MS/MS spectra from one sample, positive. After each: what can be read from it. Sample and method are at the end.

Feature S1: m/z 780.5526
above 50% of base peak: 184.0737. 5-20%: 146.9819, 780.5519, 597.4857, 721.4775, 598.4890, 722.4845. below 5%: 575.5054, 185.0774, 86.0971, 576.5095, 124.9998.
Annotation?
Best ion formula, uncertain: C42H80NNaO8P+. Likely class: Glycerophospholipids. (p = 0.62). Elutes at 8.2 min.
Peak assignments: 780.5519 precursor; 721.4775 C39H71NaO8P+; 575.5054 C37H67O4+; 146.9819 C2H5NaO4P+

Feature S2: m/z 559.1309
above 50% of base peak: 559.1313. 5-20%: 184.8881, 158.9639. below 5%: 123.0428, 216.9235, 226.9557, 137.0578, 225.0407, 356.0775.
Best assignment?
Best ion formula, uncertain: C25H27N4O7S2+. A better scan would help confirm this. (p = 0.70). Elutes at 8.5 min.
Peak assignments: 559.1313 precursor; 137.0578 C6H7N3O+•; 123.0428 C5H5N3O+•
Structure candidates for C25H26N4O7S2 [M+H]+, most likely first: COc1cccc(C=NNC(=O)C2CN(S(=O)(=O)c3ccccc3)CCN2S(=O)(=O)c2ccccc2)c1O, p=25%; none of these, p=75%

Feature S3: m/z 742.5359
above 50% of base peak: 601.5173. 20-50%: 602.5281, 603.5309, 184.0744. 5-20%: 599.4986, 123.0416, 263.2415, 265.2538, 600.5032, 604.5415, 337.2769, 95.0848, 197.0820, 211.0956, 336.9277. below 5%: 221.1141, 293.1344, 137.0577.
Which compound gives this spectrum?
Ion formula C41H77NO8P+; adduct and structure open. Elutes at 8.5 min.

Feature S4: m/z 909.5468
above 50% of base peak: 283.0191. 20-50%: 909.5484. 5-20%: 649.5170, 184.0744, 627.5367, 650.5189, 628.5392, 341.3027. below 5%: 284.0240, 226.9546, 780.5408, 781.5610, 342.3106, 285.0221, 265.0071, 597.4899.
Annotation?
A weak lead: PI 38:4, C47H83O13P, [M+Na]+. (p = 0.54). Elutes at 8.7 min.
Peak assignments: 909.5484 precursor; 627.5367 C41H71O4+; 283.0191 C6H13NaO9P+; 184.0744 C9H12O4+•

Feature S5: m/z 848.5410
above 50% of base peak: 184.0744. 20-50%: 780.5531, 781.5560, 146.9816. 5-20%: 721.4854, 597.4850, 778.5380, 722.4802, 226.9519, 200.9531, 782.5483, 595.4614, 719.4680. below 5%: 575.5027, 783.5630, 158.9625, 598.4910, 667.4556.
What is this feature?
Best ion formula, uncertain: C45H80NNaO10P+. This ion alone may not settle the call. (p = 0.59). Elutes at 8.7 min.
Peak assignments: 719.4680 C41H68O8P+; 146.9816 C2H5NaO4P+

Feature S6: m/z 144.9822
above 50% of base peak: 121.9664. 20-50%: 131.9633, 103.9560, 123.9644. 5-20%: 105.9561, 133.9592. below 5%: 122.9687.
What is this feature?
Reads as inorganic or metal-containing ion. (p = 0.80). Elutes at 9.0 min.

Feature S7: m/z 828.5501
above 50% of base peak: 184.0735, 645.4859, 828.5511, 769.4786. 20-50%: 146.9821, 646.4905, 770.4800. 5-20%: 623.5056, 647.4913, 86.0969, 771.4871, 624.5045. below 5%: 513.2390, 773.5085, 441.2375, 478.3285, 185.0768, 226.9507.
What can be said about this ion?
Best ion formula, uncertain: C46H80NNaO8P+. Likely class: Glycerophospholipids. (p = 0.89). Elutes at 9.0 min.
Peak assignments: 828.5511 precursor; 769.4786 C43H71NaO8P+; 623.5056 C41H67O4+; 513.2390 C27H39NaO6P+; 146.9821 C2H5NaO4P+; 86.0969 C5H12N+

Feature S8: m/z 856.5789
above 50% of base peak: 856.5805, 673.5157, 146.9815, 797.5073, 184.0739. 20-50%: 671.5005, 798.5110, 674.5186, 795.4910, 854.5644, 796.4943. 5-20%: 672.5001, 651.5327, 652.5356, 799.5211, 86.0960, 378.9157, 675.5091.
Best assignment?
Probably PC 40:7, C48H82NO8P, as [M+Na]+. The selected precursor is its M+2 isotope peak. (p = 0.86). Elutes at 9.0 min.

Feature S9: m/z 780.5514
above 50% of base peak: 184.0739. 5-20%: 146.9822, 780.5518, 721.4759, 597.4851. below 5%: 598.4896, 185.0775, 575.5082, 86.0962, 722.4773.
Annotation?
Best ion formula, uncertain: C42H80NNaO8P+. (p = 0.62). Elutes at 9.3 min.
Peak assignments: 780.5518 precursor; 146.9822 C2H5NaO4P+

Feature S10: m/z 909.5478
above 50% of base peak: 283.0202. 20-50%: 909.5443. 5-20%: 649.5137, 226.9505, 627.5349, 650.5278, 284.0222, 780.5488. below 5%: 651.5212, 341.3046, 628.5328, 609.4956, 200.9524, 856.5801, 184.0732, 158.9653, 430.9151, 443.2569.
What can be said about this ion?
A weak lead: PI 38:4, C47H83O13P, [M+Na]+. (p = 0.52). Elutes at 9.4 min.
Peak assignments: 909.5443 precursor; 341.3046 C21H41O3+; 283.0202 C6H13NaO9P+

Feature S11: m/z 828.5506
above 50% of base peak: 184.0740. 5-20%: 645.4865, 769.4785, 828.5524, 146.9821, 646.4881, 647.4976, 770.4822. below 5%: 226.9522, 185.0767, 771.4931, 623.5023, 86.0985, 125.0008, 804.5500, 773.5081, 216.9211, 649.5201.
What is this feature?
Best ion formula, uncertain: C46H80NNaO8P+. Likely class: Glycerophospholipids. (p = 0.89). Elutes at 9.4 min.
Peak assignments: 828.5524 precursor; 769.4785 C43H71NaO8P+; 146.9821 C2H5NaO4P+

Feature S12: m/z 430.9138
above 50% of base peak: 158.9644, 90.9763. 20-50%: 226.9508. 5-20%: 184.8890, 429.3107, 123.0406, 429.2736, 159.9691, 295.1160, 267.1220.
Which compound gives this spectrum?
Probably not a sample metabolite as such: salt cluster ion, C6H6O12Na7+. (p = 0.84). Elutes at 9.5 min.

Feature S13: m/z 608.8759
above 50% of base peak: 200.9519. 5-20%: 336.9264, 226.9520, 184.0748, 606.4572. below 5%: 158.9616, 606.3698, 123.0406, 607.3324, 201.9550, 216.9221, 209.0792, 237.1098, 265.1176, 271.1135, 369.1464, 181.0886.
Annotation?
Reads as inorganic or metal-containing ion. (p = 0.80). Elutes at 9.5 min.

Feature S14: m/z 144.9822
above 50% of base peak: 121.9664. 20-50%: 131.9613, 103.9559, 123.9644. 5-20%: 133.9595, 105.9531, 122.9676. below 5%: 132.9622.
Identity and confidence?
Reads as inorganic or metal-containing ion. (p = 0.80). Elutes at 9.5 min.

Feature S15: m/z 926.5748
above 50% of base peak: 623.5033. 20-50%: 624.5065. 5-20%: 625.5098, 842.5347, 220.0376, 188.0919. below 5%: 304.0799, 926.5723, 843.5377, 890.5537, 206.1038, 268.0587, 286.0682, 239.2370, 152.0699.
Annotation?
Tentatively CCC=CCC=CCC=CCC=CCC=CCC=CCCC(=O)OC(COC(=O)CCCCCCCCCCCCCCC)COP(=O)(O)OCCNCC1(O)OCC(O)C(O)C1O or a related isomer (C49H84NO13P, [M+H]+). Likely class: Glycerophospholipids. (p = 0.57). Elutes at 9.6 min.
Peak assignments: 926.5723 precursor; 842.5347 C48H77NO9P+; 304.0799 C8H19NO9P+; 220.0376 C7H11NO5P+; 188.0919 C8H14NO4+
Structure candidates for C49H84NO13P [M+H]+, most likely first: CCC=CCC=CCC=CCC=CCC=CCC=CCCC(=O)OC(COC(=O)CCCCCCCCCCCCCCC)COP(=O)(O)OCCNCC1(O)OCC(O)C(O)C1O, p=57%; none of these, p=43%

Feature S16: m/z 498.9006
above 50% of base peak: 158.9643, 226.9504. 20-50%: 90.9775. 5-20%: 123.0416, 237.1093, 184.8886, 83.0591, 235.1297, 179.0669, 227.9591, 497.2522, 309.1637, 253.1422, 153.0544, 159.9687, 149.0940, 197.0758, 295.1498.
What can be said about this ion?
Probably not a sample metabolite as such: salt cluster ion, C7H7O14Na8+. (p = 0.64). Elutes at 9.7 min.

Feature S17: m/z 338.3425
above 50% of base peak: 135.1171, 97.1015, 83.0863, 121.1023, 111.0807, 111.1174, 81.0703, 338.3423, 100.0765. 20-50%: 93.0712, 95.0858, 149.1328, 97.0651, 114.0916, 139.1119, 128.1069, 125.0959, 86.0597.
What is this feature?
Ion C22H44NO+, likely [M+H]+ of C22H43NO; structure open. Likely class: Fatty Acyls. (p = 0.95). Elutes at 9.8 min.
Peak assignments: 338.3423 precursor; 149.1328 C11H17+; 139.1119 C9H15O+; 135.1171 C10H15+; 128.1069 C7H14NO+; 125.0959 C8H13O+; 121.1023 C9H13+; 114.0916 C6H12NO+; 111.1174 C8H15+; 111.0807 C7H11O+; 100.0765 C5H10NO+; 97.1015 C7H13+; 97.0651 C6H9O+; 95.0858 C7H11+; 86.0597 C4H8NO+; 83.0863 C6H11+; 81.0703 C6H9+

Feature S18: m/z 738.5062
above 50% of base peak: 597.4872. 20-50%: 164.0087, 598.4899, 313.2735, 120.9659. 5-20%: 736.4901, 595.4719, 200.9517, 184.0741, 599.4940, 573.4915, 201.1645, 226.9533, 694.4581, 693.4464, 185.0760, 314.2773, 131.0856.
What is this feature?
Ion formula C41H73NO8P+; adduct and structure open. Elutes at 9.8 min.

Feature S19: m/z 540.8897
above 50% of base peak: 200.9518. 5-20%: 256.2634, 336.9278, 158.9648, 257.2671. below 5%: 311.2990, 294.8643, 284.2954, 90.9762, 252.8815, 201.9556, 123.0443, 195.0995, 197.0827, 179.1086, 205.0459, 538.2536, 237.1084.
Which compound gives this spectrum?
Reads as inorganic or metal-containing ion. (p = 0.80). Elutes at 9.9 min.

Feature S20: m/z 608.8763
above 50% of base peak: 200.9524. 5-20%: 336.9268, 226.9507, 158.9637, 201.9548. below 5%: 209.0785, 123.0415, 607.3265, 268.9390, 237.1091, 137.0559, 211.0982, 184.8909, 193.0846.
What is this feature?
Reads as inorganic or metal-containing ion. (p = 0.80). Elutes at 9.9 min.

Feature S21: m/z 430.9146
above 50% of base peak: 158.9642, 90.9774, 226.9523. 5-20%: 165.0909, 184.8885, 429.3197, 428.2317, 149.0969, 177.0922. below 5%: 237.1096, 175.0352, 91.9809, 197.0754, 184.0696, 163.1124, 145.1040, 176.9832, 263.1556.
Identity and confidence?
Probably not a sample metabolite as such: salt cluster ion, C6H6O12Na7+. (p = 0.84). Elutes at 10.0 min.

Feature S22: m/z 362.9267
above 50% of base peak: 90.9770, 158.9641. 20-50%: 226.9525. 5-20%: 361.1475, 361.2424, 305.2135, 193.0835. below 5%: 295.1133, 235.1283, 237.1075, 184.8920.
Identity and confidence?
Reads as inorganic or metal-containing ion. (p = 0.80). Elutes at 10.0 min.

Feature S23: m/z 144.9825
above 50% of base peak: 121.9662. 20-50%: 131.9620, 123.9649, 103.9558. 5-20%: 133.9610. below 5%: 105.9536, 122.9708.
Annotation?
Reads as inorganic or metal-containing ion. (p = 0.80). Elutes at 10.1 min.

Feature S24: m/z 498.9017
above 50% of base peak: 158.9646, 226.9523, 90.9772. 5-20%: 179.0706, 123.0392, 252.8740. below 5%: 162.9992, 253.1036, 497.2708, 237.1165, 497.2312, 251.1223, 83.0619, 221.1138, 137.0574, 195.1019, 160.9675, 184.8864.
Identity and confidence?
Probably not a sample metabolite as such: salt cluster ion, C7H3O10F6Na6+. (p = 0.96). Elutes at 10.1 min.

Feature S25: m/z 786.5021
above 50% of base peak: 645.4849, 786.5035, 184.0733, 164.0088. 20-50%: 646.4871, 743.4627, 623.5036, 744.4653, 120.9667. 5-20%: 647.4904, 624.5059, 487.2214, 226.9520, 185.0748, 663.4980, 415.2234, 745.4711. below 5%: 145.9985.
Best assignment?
Ion formula C43H74NNaO8P+; adduct and structure open. Likely class: Glycerophospholipids. (p = 0.98). Elutes at 10.2 min.
Peak assignments: 786.5035 precursor; 743.4627 C41H69NaO8P+; 487.2214 C25H37NaO6P+; 415.2234 C19H37NaO6P+; 164.0088 C2H8NNaO4P+; 145.9985 C2H6NNaO3P+

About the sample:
Species: Mus musculus
Mass spectrometer: maXis
Study design: Mice on normal chow or a protein restricted diet were gavaged with one of three isotopically labeled conjugated bile acids (Leu-CA, Phe-CA, Tyr-CA). Liver, small intestine and colon were extracted and analysed by LC-MS/MS to follow bile acid metabolism across tissues and diets.
Preparation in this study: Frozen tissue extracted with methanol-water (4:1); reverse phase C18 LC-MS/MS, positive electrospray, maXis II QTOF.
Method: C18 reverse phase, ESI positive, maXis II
Latitude and longitude as deposited: 32.88 N, 117.23 W
Treatment: gavage of labeled Phe-CA
Material: liver
Extract: methanol-water (4:1)
Sex: male
Medium: normal chow
Dataset: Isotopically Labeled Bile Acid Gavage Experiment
Tags: bile acids, stable isotope labeling
MassIVE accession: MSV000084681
